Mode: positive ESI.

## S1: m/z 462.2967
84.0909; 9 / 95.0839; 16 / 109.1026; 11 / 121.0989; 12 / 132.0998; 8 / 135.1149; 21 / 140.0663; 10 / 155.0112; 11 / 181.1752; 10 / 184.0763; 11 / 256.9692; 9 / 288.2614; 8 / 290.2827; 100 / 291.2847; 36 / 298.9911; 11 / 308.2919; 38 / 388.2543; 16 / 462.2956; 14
Ion formula probably C23H45NO6P+. Retention time: 403 s.

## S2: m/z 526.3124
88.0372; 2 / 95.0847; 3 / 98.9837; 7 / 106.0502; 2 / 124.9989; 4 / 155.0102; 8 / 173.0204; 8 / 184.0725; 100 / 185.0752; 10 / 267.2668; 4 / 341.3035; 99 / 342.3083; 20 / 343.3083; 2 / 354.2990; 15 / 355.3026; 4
Tentatively the lipid LPS 18:0 (C24H48NO9P, [M+H]+). Retention time: 438 s.
Annotated peaks: 98.9837 = H4O4P+; 124.9989 = C2H6O4P+; 155.0102 = C3H8O5P+; 173.0204 = C3H10O6P+; 341.3035 = C21H41O3+; 354.2990 = C21H40NO3+

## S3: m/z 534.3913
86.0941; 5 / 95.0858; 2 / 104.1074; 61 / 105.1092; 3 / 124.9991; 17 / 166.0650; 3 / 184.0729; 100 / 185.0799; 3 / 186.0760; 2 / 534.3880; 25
Likely formula C28H56NO6P ([M+H]+, ion C28H57NO6P+). Retention time: 435 s.
Annotated peaks: 104.1074 = C5H14NO+; 124.9991 = C2H6O4P+; 534.3880 = C28H57NO6P+ precursor

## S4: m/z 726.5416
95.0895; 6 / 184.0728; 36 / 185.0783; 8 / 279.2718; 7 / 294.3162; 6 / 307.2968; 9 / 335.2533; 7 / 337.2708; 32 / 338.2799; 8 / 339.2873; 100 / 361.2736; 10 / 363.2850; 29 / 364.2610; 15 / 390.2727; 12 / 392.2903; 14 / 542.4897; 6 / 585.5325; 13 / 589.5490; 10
Likely formula C41H76NO7P ([M+H]+, ion C41H77NO7P+). This scan alone may not settle the call. Retention time: 431 s.
Annotated peaks: 338.2799 = C17H41NO3P+; 339.2873 = C21H39O3+; 361.2736 = C23H37O3+; 392.2903 = C20H43NO4P+; 542.4897 = C36H64NO2+

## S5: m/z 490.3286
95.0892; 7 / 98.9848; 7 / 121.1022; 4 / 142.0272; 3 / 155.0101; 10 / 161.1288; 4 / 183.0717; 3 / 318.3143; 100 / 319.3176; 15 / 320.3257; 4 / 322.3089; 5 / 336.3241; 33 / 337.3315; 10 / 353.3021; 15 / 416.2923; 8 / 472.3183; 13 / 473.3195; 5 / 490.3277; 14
Likely formula C25H48NO6P ([M+H]+, ion C25H49NO6P+). Class: Glycerophospholipids. Retention time: 436 s.
Annotated peaks: 98.9848 = H4O4P+; 155.0101 = C3H8O5P+; 318.3143 = C22H40N+; 322.3089 = C21H40NO+; 336.3241 = C22H42NO+; 416.2923 = C22H43NO4P+ (loss of C3H6O2); 472.3183 = C25H47NO5P+ (loss of H2O); 490.3277 = C25H49NO6P+ precursor
Ranked candidates for C25H48NO6P [M+H]+: CCC=CCC=CCC=CCCCCCCCCCCNCCOP(=O)(O)OCC(O)CO (in silico) 6%; CCCCCCCCC=CCCCCCCCCC#COCC(O)COP(=O)(O)OCCN 4%; none of these 90%

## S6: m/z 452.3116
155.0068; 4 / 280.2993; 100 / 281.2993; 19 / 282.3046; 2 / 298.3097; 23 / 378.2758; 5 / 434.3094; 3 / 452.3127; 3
Ion formula probably C22H47NO6P+. This scan alone may not settle the call. Retention time: 429 s.
Annotated peaks: 280.2993 = C19H38N+; 298.3097 = C19H40NO+; 378.2758 = C19H41NO4P+ (loss of C3H6O2); 452.3127 = C22H47NO6P+ precursor

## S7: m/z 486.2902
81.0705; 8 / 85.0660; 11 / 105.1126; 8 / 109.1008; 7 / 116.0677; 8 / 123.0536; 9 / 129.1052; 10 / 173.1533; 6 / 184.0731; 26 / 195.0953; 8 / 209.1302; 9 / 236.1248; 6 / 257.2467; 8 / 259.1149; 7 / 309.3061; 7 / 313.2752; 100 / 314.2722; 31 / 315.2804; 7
By mass alone: 173.1533 C10H21O2+, 109.1008 C8H13+, 105.1126 C3H13N4+. Retention time: 413 s.

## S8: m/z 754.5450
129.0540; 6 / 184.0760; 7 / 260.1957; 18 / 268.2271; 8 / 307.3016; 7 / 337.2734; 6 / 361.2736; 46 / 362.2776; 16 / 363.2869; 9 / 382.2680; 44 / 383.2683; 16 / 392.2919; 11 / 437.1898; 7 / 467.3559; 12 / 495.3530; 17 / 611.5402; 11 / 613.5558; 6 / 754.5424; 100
By mass alone: 129.0540 C6H9O3+. Retention time: 401 s.

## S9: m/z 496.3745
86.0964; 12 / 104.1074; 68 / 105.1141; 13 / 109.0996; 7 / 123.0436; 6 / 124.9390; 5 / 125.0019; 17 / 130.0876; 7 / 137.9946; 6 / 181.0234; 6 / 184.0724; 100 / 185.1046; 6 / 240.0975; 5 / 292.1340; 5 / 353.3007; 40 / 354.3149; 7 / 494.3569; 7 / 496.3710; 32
Tentatively the lipid LPC O-17:0 (C25H54NO6P, [M+H]+). Retention time: 430 s.
Annotated peaks: 86.0964 = C5H12N+; 104.1074 = C5H14NO+; 123.0436 = C7H7O2+; 137.9946 = C2H5NO4P+; 496.3710 = C25H55NO6P+ precursor

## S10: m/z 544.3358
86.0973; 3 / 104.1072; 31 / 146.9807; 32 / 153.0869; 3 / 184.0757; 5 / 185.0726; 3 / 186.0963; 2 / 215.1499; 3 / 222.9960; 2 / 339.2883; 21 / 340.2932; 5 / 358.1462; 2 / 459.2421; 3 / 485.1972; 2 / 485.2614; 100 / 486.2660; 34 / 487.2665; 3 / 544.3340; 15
Likely formula C26H52NO7P ([M+Na]+, ion C26H52NNaO7P+). Retention time: 418 s.
Annotated peaks: 104.1072 = C5H14NO+; 146.9807 = C2H5NaO4P+; 339.2883 = C21H39O3+; 485.2614 = C23H43NaO7P+ (loss of C3H9N); 544.3340 = C26H52NNaO7P+ precursor

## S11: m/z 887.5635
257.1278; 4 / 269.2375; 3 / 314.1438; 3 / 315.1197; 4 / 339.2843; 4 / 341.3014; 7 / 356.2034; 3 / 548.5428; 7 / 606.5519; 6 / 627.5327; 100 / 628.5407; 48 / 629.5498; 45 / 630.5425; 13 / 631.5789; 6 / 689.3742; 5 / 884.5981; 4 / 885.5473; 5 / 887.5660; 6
Likely the lipid PI 38:4 (C47H83O13P, [M+H]+). Retention time: 403 s.
Annotated peaks: 627.5327 = C41H71O4+; 628.5407 = C41H72O4+•; 629.5498 = C41H73O4+; 887.5660 = C47H84O13P+ precursor

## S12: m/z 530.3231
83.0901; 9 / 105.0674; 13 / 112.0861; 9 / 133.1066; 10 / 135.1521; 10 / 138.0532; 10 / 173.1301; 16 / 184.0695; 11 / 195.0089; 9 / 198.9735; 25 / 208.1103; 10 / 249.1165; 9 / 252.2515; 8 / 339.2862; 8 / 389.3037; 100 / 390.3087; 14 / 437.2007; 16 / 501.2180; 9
The ion is C27H49NO7P+. Retention time: 412 s.

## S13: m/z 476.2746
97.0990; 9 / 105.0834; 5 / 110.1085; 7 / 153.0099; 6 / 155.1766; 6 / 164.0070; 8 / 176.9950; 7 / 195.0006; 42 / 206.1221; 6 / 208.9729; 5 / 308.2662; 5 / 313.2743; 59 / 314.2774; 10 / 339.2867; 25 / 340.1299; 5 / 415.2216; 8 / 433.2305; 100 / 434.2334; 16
Tentatively the lipid LPE 16:0 (C21H44NO7P, [M+Na]+). Retention time: 404 s.

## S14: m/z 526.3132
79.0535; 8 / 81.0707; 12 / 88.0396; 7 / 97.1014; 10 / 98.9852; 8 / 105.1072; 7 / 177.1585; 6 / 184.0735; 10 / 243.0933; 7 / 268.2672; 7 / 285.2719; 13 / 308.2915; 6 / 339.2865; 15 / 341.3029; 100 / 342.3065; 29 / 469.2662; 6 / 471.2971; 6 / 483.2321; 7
Likely the lipid LPS 18:0 (C24H48NO9P, [M+H]+). Retention time: 432 s.
Annotated peaks: 79.0535 = C6H7+; 88.0396 = C3H6NO2+; 97.1014 = C7H13+; 341.3029 = C21H41O3+

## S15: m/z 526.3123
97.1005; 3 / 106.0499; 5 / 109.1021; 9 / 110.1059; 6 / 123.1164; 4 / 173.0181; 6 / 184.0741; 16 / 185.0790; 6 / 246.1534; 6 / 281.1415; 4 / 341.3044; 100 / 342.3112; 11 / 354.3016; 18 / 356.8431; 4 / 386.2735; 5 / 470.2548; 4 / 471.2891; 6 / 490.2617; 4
Likely the lipid LPS 18:0 (C24H48NO9P, [M+H]+). Retention time: 431 s.
Annotated peaks: 106.0499 = C3H8NO3+; 123.1164 = C9H15+; 341.3044 = C21H41O3+

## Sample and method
Organism: Homo sapiens
MS platform: maXis
Material: sputum
Method: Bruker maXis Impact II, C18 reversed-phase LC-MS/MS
Clinical group: cystic fibrosis
Extract: ethyl acetate and methanol
Title: Longitudinal CF Sputum Samples
Repository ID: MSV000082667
